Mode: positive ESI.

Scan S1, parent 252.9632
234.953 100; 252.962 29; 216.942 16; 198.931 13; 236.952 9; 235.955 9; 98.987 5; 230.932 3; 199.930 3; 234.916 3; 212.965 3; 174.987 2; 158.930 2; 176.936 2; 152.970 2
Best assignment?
Reads as inorganic or metal-containing ion. Observed at 2 s.

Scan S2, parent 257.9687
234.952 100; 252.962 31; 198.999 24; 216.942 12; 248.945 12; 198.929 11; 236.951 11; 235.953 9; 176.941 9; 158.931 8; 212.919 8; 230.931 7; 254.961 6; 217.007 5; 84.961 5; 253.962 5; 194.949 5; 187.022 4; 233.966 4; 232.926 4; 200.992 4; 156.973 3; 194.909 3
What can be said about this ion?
Reads as inorganic or metal-containing ion. Observed at 3 s.

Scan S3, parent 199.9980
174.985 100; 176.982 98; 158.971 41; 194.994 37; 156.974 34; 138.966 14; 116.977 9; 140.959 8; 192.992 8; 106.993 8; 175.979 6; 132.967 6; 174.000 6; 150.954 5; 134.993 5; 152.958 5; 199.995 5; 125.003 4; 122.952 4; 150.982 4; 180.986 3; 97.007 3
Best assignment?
Reads as inorganic or metal-containing ion. Observed at 7 s.

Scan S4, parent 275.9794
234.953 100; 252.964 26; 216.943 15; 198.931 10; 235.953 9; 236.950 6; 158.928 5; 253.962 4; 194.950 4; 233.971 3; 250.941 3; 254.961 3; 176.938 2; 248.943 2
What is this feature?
Reads as inorganic or metal-containing ion. Observed at 9 s.

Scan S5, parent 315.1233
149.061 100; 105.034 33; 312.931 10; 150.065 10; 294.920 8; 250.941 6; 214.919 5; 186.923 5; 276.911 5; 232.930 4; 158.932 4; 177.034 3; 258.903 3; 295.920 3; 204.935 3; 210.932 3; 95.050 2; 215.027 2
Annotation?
Tentatively Diethylene glycol dibenzoate, O=C(OCCOCCOC(=O)c1ccccc1)c1ccccc1 (C18H18O5, [M+H]+). A better scan would help confirm this. Observed at 9 s.
Ranked candidates for C18H18O5 [M+H]+: 0.64 Diethylene glycol dibenzoate, O=C(OCCOCCOC(=O)c1ccccc1)c1ccccc1; 0.36 other
Peaks: 105.034 = C7H5O+; 149.061 = C9H9O2+

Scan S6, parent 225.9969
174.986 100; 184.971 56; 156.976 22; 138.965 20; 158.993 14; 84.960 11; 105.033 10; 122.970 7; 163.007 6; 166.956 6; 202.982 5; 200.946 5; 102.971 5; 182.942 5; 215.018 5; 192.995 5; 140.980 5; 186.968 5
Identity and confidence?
Reads as inorganic or metal-containing ion. Observed at 12 s.

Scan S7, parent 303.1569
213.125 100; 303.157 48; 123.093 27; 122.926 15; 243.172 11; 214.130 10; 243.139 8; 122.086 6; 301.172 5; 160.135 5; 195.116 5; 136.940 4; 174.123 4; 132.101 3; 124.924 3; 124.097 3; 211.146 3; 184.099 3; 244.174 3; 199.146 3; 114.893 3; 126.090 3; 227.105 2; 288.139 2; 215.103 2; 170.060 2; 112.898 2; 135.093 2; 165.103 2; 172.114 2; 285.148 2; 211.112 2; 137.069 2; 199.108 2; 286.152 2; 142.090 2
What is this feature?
Ion formula probably C13H23N2O6+. Observed at 15 s.
Ranked candidates for C13H22N2O6 [M+H]+: 0.16 Palythinol, COC1=C(NC(C)CO)CC(O)(CO)CC1=NCC(=O)O; 0.06 COC1=C(NCCO)CC(O)(CO)CC1=[N+](C)CC(=O)[O-]; 0.78 other
Peaks: 123.093 = C7H11N2+; 160.135 = C8H18NO2+; 213.125 = C10H17N2O3+ loss of C3H6O3; 303.157 = C13H23N2O6+ precursor

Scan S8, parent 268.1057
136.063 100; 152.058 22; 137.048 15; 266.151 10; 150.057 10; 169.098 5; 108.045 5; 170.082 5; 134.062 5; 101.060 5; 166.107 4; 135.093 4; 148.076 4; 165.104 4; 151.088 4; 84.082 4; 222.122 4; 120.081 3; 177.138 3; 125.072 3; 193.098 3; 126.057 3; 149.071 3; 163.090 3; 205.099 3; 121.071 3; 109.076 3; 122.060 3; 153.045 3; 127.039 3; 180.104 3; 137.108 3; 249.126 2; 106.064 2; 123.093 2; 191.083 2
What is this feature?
Tentatively Adenosine, Nc1ncnc2c1ncn2C1OC(CO)C(O)C1O (C10H13N5O4, [M+H]+). Observed at 24 s.
Ranked candidates for C10H13N5O4 [M+H]+: 0.52 Adenosine, Nc1ncnc2c1ncn2C1OC(CO)C(O)C1O; 0.48 other
Peaks: 101.060 = C5H9O2+; 108.045 = C6H6NO+; 134.062 = C8H8NO+; 135.093 = C8H11N2+; 136.063 = C5H6N5+; 137.048 = C5H5N4O+; 150.057 = C8H8NO2+; 152.058 = C5H6N5O+; 165.104 = C9H13N2O+; 169.098 = C8H13N2O2+ loss of C2HN3O2; 170.082 = C8H12NO3+ loss of C2H2N4O

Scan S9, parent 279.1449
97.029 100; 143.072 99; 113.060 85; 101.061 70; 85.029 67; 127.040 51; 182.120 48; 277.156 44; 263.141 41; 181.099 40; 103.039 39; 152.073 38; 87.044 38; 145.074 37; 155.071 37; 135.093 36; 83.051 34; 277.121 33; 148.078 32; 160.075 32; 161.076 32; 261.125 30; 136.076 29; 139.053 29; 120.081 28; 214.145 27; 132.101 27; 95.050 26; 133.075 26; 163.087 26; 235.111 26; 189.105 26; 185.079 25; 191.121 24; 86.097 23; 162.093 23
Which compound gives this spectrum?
Low-mass fragments fit 120.081 C8H10N+, 103.039 C4H7O3+, 87.044 C4H7O2+, 86.097 C5H12N+, 85.029 C4H5O2+, 83.051 C5H7O+. Formula: undetermined. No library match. Observed at 26 s.

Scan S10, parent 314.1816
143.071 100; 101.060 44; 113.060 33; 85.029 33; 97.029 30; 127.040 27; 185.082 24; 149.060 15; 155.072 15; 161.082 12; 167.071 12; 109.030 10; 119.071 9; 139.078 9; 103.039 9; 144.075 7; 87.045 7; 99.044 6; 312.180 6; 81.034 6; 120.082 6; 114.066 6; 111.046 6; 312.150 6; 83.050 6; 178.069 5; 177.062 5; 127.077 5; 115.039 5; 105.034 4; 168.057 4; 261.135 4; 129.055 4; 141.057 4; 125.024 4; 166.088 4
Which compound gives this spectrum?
Likely formula C12H24O8 ([M+NH4]+, ion C12H28NO8+). Observed at 26 s.
Peaks: 81.034 = C5H5O+; 83.050 = C5H7O+; 85.029 = C4H5O2+; 87.045 = C4H7O2+; 97.029 = C5H5O2+; 99.044 = C5H7O2+; 101.060 = C5H9O2+; 103.039 = C4H7O3+; 105.034 = C7H5O+; 109.030 = C6H5O2+; 111.046 = C6H7O2+; 113.060 = C6H9O2+; 115.039 = C5H7O3+; 119.071 = C5H11O3+; 127.040 = C6H7O3+; 127.077 = C7H11O2+; 143.071 = C7H11O3+; 149.060 = C9H9O2+; 155.072 = C8H11O3+; 161.082 = C7H13O4+; 167.071 = C9H11O3+; 185.082 = C9H13O4+

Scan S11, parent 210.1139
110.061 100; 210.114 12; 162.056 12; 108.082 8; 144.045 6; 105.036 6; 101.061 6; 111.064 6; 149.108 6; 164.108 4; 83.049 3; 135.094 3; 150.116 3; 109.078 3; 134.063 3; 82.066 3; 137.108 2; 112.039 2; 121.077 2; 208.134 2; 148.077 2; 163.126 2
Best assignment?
Likely formula C11H15NO3 ([M+H]+, ion C11H16NO3+). Observed at 30 s.
Peaks: 101.061 = C5H9O2+; 108.082 = C7H10N+; 110.061 = C6H8NO+; 144.045 = C9H6NO+ loss of C2H10O2; 162.056 = C9H8NO2+ loss of C2H8O; 164.108 = C10H14NO+ loss of CH2O2; 210.114 = C11H16NO3+ precursor

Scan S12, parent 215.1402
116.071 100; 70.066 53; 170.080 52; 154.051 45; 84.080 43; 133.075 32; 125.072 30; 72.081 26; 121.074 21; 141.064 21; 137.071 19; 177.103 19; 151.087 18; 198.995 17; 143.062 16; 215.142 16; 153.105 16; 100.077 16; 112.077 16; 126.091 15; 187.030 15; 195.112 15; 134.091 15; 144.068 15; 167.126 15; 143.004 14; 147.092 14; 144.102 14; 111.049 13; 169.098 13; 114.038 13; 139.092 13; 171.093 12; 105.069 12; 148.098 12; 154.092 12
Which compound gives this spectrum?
Ion formula probably C10H19N2O3+. Likely class: Carboxylic acids and derivatives. Observed at 34 s.
Peaks: 70.066 = C4H8N+; 72.081 = C4H10N+; 84.080 = C5H10N+; 100.077 = C5H10NO+; 105.069 = C8H9+; 112.077 = C6H10NO+; 116.071 = C5H10NO2+ loss of C5H9NO; 125.072 = C6H9N2O+ loss of C4H10O2; 126.091 = C7H12NO+ loss of C3H7NO2; 144.068 = C6H10NO3+ loss of C4H9N; 147.092 = C9H11N2+ loss of CH8O3; 148.098 = C6H14NO3+ loss of C4H5N; 151.087 = C8H11N2O+ loss of C2H8O2; 169.098 = C8H13N2O2+ loss of C2H6O; 215.142 = C10H19N2O3+ precursor

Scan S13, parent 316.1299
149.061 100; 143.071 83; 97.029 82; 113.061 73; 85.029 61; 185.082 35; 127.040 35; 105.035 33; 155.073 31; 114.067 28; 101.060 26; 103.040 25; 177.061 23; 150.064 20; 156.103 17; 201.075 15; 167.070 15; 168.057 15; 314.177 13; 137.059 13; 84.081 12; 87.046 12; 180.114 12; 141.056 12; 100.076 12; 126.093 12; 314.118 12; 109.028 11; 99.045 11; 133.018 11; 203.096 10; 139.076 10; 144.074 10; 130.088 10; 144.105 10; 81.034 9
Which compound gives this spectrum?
Low-mass fragments fit 103.040 C4H7O3+, 87.046 C4H7O2+, 85.029 C4H5O2+, 84.081 C5H10N+. Candidate ion formulas, none certain: C16H18N3O4+ (93% of fragment height). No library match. Observed at 37 s.

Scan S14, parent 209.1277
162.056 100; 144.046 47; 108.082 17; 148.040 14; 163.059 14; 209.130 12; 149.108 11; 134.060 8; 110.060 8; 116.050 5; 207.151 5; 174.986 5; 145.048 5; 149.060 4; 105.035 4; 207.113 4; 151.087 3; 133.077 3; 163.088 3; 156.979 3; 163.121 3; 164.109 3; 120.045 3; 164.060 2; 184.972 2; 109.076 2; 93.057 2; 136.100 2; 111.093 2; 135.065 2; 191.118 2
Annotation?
The ion is C9H18N2NaO2+. This ion alone may not settle the call. Some main peaks are unassigned, so the spectrum may be mixed. Observed at 40 s.

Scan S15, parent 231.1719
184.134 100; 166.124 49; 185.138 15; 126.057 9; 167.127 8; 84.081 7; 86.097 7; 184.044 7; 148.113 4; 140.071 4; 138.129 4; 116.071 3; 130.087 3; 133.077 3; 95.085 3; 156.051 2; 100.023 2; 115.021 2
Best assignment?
Likely formula C11H22N2O3 ([M+H]+, ion C11H23N2O3+). Likely class: Carboxylic acids and derivatives. A better scan would help confirm this. Observed at 41 s.
Ranked candidates for C11H22N2O3 [M+H]+: 0.10 6-amino-2-(3-methylbutanoylamino)hexanoic acid, CC(C)CC(=O)NC(CCCCN)C(=O)O; 0.04 Lys-C5:0, CCCCC(=O)NC(CCCCN)C(=O)O (in silico); 0.86 other
Peaks: 84.081 = C5H10N+; 86.097 = C5H12N+; 126.057 = C6H8NO2+; 148.113 = C10H14N+ loss of CH9NO3; 166.124 = C10H16NO+ loss of CH7NO2; 184.134 = C10H18NO2+ loss of CH5NO

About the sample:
Species: Homo sapiens
Acquired on: impact
This injection: method: C18 RP-UHPLC, positive mode, Bruker Maxis Impact; material: Stool
Data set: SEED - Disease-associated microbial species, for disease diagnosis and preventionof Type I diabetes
